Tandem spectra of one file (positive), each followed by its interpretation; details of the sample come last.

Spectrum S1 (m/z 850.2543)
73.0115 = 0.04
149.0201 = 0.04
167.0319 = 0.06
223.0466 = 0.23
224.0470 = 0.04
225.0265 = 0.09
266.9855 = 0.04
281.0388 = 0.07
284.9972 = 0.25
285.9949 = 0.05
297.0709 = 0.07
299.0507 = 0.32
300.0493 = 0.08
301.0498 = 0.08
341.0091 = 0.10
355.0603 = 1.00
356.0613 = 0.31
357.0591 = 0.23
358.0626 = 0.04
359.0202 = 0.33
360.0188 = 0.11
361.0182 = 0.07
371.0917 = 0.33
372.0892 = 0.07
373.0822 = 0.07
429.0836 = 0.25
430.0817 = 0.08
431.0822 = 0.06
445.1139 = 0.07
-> Best ion formula, uncertain: C42H44NO18+. Another ion of the same compound would help confirm this. Retention time: 7.6 min.

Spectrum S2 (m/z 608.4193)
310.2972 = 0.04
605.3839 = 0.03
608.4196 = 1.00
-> Best ion formula, uncertain: C31H64NO6P2+. This scan alone may not settle the call. Retention time: 7.9 min.

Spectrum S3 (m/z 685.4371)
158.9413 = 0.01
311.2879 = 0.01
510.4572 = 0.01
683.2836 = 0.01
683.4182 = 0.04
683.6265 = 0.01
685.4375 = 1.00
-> Ion formula C42H63NaO4P+; adduct and structure open. Another ion of the same compound would help confirm this. Retention time: 8.2 min.

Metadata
Species: Micrococcus sp.
MS platform: impact HD
Sample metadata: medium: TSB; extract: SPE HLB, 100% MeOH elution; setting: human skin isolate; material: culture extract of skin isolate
Project: Human Skin Microbiome Isolates
